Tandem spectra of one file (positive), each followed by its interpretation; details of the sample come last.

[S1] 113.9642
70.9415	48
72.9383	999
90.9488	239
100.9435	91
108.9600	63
Likely inorganic or metal-containing ion. Retention 12.4 min.

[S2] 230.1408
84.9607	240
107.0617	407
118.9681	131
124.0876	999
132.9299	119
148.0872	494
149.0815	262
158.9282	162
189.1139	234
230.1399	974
Tentative composition C12H16N5+. A better scan would help confirm this. Retention 12.3 min.
Assigned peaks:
  230.1399: C12H16N5+ precursor
  189.1139: C10H13N4+ (C2H3N lost)
  148.0872: C8H10N3+ (C4H6N2 lost)
  124.0876: C6H10N3+ (C6H6N2 lost)
  107.0617: C6H7N2+ (C6H9N3 lost)

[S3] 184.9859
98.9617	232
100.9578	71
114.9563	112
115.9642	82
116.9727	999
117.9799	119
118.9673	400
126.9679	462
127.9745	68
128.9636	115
Likely inorganic or metal-containing ion. Retention 12.2 min.

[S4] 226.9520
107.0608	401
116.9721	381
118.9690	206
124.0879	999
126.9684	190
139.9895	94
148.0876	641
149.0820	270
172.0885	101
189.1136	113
Likely inorganic or metal-containing ion. A better scan would help confirm this. Retention 12.2 min.

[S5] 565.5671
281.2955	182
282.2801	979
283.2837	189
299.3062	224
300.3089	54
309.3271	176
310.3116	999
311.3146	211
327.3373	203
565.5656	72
[M+H]+ of C36H72N2O2; probably N-[2-(hexadecanoylamino)ethyl]octadecanamide, CCCCCCCCCCCCCCCCCC(=O)NCCNC(=O)CCCCCCCCCCCCCCC or a near isomer. Likely class: Fatty Acyls. Retention 10.1 min.
Assigned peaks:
  565.5656: C36H73N2O2+ precursor
  327.3373: C20H43N2O+
  310.3116: C20H40NO+
  309.3271: C20H41N2+
  299.3062: C18H39N2O+
  282.2801: C18H36NO+
  281.2955: C18H37N2+
Ranked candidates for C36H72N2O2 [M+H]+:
  N-[2-(hexadecanoylamino)ethyl]octadecanamide, CCCCCCCCCCCCCCCCCC(=O)NCCNC(=O)CCCCCCCCCCCCCCC, p=0.73
  none of these, p=0.27

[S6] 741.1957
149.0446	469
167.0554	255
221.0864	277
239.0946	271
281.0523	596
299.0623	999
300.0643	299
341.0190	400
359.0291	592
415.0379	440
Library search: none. No formula scored well. Retention 10.0 min.

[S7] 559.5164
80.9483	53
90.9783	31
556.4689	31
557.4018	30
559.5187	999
Likely inorganic or metal-containing ion. A better scan would help confirm this. Retention 11.5 min.

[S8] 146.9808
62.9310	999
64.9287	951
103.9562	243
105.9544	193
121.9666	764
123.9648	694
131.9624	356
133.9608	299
Likely inorganic or metal-containing ion. Retention 12.2 min.

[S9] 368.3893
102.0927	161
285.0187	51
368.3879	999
Tentative composition C24H50NO+. A better scan would help confirm this. Retention 10.5 min.
Assigned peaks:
  368.3879: C24H50NO+ precursor
  102.0927: C5H12NO+
Ranked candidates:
  N-hexyloctadecanamide, CCCCCCCCCCCCCCCCCC(=O)NCCCCCC as [M+H]+, p=0.07
  4-methyl-N-octadecylpentanamide, CCCCCCCCCCCCCCCCCCNC(=O)CCC(C)C as [M+H]+, p=0.04
  4-ethyl-4-octadecylmorpholin-4-ium, CCCCCCCCCCCCCCCCCC[N+]1(CC)CCOCC1 as [M]+, p=0.03
  none of these, p=0.86

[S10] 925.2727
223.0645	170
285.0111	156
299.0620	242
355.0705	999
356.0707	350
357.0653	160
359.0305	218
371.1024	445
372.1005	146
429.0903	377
Likely siloxane background ion. Retention 10.9 min.

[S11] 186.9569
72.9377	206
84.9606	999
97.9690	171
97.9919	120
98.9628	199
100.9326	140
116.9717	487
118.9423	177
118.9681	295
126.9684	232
Likely inorganic or metal-containing ion. Retention 12.4 min.

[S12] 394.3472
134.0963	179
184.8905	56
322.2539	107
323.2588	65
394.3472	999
[M+H]+ of C28H43N; best candidate, uncertain: DODPA, CC(C)(C)CC(C)(C)c1ccc(Nc2ccc(C(C)(C)CC(C)(C)C)cc2)cc1. Likely class: Benzene and substituted derivatives. Retention 10.0 min.
Assigned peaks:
  394.3472: C28H44N+ precursor
  322.2539: C23H32N+ (C5H12 lost)
  134.0963: C9H12N+
Ranked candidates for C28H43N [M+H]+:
  DODPA, CC(C)(C)CC(C)(C)c1ccc(Nc2ccc(C(C)(C)CC(C)(C)C)cc2)cc1, p=0.55
  CCCCCC(C)(C)c1ccc(Nc2ccc(C(C)(C)CCCCC)cc2)cc1, p=0.07
  CCC(C)(C)C(C)(C)c1ccc(Nc2ccc(C(C)(C)C(C)(C)CC)cc2)cc1, p=0.03
  none of these, p=0.35

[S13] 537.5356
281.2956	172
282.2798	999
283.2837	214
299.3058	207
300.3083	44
Tentatively N-[2-(hexadecanoylamino)ethyl]hexadecanamide, CCCCCCCCCCCCCCCC(=O)NCCNC(=O)CCCCCCCCCCCCCCC or a related isomer (C34H68N2O2, [M+H]+). Likely class: Fatty Acyls. Retention 11.6 min.
Assigned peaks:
  299.3058: C18H39N2O+
  282.2798: C18H36NO+
  281.2956: C18H37N2+
Ranked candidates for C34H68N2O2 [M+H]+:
  N-[2-(hexadecanoylamino)ethyl]hexadecanamide, CCCCCCCCCCCCCCCC(=O)NCCNC(=O)CCCCCCCCCCCCCCC, p=0.68
  none of these, p=0.32

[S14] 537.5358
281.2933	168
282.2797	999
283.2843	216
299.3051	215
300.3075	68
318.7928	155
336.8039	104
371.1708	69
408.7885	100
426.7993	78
Tentatively N-[2-(hexadecanoylamino)ethyl]hexadecanamide, CCCCCCCCCCCCCCCC(=O)NCCNC(=O)CCCCCCCCCCCCCCC or a related isomer (C34H68N2O2, [M+H]+). Likely class: Fatty Acyls. Retention 10.6 min.
Assigned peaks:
  282.2797: C18H36NO+
Ranked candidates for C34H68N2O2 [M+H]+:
  N-[2-(hexadecanoylamino)ethyl]hexadecanamide, CCCCCCCCCCCCCCCC(=O)NCCNC(=O)CCCCCCCCCCCCCCC, p=0.64
  none of these, p=0.36

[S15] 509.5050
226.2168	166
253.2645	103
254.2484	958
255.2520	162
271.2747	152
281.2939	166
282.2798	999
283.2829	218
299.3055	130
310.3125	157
Tentatively N-[2-(tetradecanoylamino)ethyl]hexadecanamide, CCCCCCCCCCCCCCCC(=O)NCCNC(=O)CCCCCCCCCCCCC or a related isomer (C32H64N2O2, [M+H]+). Likely class: Fatty Acyls. Retention 10.7 min.
Assigned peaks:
  310.3125: C20H40NO+ (C12H25NO lost)
  299.3055: C18H39N2O+
  282.2798: C18H36NO+
  271.2747: C16H35N2O+
  254.2484: C16H32NO+
  253.2645: C16H33N2+
  226.2168: C14H28NO+
Ranked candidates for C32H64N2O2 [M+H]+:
  N-[2-(tetradecanoylamino)ethyl]hexadecanamide, CCCCCCCCCCCCCCCC(=O)NCCNC(=O)CCCCCCCCCCCCC, p=0.50
  none of these, p=0.50

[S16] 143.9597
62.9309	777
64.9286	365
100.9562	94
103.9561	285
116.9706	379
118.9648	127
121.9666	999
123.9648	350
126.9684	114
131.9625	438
Likely inorganic or metal-containing ion. Retention 12.2 min.

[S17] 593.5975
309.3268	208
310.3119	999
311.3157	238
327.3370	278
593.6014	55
[M+H]+ of C38H76N2O2; probably CCCCCCCCCCCCCCCCCC(=O)NCCNC(=O)CCCCCCCCCCCCCCCCC or a near isomer. Likely class: Fatty Acyls. Retention 12.1 min.
Assigned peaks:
  593.6014: C38H77N2O2+ precursor
  327.3370: C20H43N2O+
  310.3119: C20H40NO+
  309.3268: C20H41N2+
Ranked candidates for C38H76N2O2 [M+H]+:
  CCCCCCCCCCCCCCCCCC(=O)NCCNC(=O)CCCCCCCCCCCCCCCCC, p=0.75
  none of these, p=0.25

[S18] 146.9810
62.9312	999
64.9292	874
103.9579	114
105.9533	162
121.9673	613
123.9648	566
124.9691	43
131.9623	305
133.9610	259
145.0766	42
Likely inorganic or metal-containing ion. Retention 11.3 min.

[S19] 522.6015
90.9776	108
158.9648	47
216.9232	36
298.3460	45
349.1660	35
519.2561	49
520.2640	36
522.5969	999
Likely inorganic or metal-containing ion. Retention 11.8 min.

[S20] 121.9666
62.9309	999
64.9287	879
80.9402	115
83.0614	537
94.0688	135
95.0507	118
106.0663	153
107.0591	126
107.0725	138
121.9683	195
Likely inorganic or metal-containing ion. Retention 12.2 min.

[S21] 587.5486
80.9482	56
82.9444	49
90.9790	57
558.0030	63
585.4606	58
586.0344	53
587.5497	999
Likely inorganic or metal-containing ion. A better scan would help confirm this. Retention 11.1 min.

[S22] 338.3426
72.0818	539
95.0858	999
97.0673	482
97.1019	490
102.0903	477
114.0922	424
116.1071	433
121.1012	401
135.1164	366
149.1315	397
Tentative composition C22H44NO+. Retention 9.9 min.
Assigned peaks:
  135.1164: C10H15+
  121.1012: C9H13+
  116.1071: C6H14NO+
  114.0922: C6H12NO+
  97.1019: C7H13+
  95.0858: C7H11+
  72.0818: C4H10N+
Ranked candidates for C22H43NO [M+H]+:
  N-butyloctadec-9-enamide, CCCCCCCCC=CCCCCCCCC(=O)NCCCC, p=0.11
  none of these, p=0.89

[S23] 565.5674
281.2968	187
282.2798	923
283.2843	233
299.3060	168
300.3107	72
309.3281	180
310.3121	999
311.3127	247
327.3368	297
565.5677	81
[M+H]+ of C36H72N2O2; probably N-[2-(hexadecanoylamino)ethyl]octadecanamide, CCCCCCCCCCCCCCCCCC(=O)NCCNC(=O)CCCCCCCCCCCCCCC or a near isomer. Likely class: Fatty Acyls. Retention 10.6 min.
Assigned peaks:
  565.5677: C36H73N2O2+ precursor
  327.3368: C20H43N2O+
  310.3121: C20H40NO+
  309.3281: C20H41N2+
  299.3060: C18H39N2O+
  282.2798: C18H36NO+
  281.2968: C18H37N2+
Ranked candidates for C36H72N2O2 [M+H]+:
  N-[2-(hexadecanoylamino)ethyl]octadecanamide, CCCCCCCCCCCCCCCCCC(=O)NCCNC(=O)CCCCCCCCCCCCCCC, p=0.73
  none of these, p=0.27

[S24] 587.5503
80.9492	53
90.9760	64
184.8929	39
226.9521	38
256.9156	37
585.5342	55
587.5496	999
Likely inorganic or metal-containing ion. Retention 11.6 min.

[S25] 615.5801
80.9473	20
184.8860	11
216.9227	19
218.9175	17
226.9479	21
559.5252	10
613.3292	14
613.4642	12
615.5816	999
Likely inorganic or metal-containing ion. Retention 12.0 min.

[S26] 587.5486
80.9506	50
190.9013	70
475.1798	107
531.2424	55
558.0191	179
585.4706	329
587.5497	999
Composition C36H72N2NaO2+; not identified further. This ion alone may not settle the call. Retention 9.9 min.

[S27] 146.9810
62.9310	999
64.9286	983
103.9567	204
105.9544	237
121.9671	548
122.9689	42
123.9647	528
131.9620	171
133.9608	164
Likely inorganic or metal-containing ion. Retention 11.8 min.

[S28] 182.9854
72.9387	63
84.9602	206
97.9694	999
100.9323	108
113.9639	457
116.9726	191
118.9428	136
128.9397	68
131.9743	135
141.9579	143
Likely inorganic or metal-containing ion. Retention 12.4 min.

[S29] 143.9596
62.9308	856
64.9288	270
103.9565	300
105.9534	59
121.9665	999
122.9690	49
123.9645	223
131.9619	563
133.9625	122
Likely inorganic or metal-containing ion. Retention 11.4 min.

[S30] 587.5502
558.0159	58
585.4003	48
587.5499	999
Composition C36H72N2NaO2+; not identified further. This ion alone may not settle the call. Retention 10.6 min.

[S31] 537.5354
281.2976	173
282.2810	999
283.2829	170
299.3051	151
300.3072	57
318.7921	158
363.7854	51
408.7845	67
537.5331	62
Tentatively N-[2-(hexadecanoylamino)ethyl]hexadecanamide, CCCCCCCCCCCCCCCC(=O)NCCNC(=O)CCCCCCCCCCCCCCC or a related isomer (C34H68N2O2, [M+H]+). Likely class: Fatty Acyls. Retention 10.1 min.
Assigned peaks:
  537.5331: C34H69N2O2+ precursor
  282.2810: C18H36NO+
Ranked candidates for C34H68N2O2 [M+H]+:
  N-[2-(hexadecanoylamino)ethyl]hexadecanamide, CCCCCCCCCCCCCCCC(=O)NCCNC(=O)CCCCCCCCCCCCCCC, p=0.65
  none of these, p=0.35

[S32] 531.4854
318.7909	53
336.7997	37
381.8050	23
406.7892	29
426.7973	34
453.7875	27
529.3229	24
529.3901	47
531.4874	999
Composition C32H64N2NaO2+; not identified further. This ion alone may not settle the call. Retention 10.7 min.

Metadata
Species: Acinonyx jubatus
Acquired on: maXis
Method: C18 UHPLC, maXis Q-TOF, positive mode
Material: feces
Extract: 50% methanol
Treatment: diet transition phase 2
Dataset: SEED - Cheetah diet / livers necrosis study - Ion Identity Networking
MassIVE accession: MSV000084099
